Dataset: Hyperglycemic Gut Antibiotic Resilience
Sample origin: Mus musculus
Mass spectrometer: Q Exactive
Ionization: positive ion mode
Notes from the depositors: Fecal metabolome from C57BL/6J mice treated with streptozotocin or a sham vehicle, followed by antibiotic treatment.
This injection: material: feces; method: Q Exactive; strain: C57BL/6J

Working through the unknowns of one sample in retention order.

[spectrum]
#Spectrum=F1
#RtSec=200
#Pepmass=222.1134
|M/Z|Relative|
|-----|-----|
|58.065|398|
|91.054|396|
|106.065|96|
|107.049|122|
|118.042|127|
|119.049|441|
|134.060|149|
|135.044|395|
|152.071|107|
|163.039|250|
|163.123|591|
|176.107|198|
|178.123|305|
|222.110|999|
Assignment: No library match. No formula scored well. Neutral losses: CO2 to 178.123, CH2O2 to 176.107, C3H9N to 163.039. Fragments with one fitting formula: 152.071 C8H10NO2+, 106.065 C7H8N+, 91.054 C7H7+, 58.065 C3H8N+.

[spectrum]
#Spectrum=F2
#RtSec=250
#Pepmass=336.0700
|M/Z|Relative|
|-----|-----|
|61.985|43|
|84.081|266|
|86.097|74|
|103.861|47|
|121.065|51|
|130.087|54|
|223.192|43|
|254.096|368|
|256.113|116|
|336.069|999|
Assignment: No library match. Tentative formulas, best first: C19H14NO3S+ (score 0.60, explains 78%). Assuming C19H14NO3S+: main product ions: 256.113 C19H14N+, 254.096 C19H12N+. Neutral losses: SO3 to 256.113.

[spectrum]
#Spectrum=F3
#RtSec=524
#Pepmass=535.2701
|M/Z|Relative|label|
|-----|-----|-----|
|61.079|42||
|199.181|42||
|209.791|47||
|210.912|51||
|405.206|85|C26H29O4+|
|419.221|92|C27H31O4+|
|435.254|123|C28H35O4+|
|447.217|105|C28H31O5+|
|535.268|999|precursor|
Assignment: Tentative composition C32H39O7+.

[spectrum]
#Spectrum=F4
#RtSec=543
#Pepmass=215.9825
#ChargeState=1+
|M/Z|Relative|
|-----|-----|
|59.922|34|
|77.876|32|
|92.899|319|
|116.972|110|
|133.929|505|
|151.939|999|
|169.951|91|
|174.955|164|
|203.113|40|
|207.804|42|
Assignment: Likely inorganic or metal-containing ion.
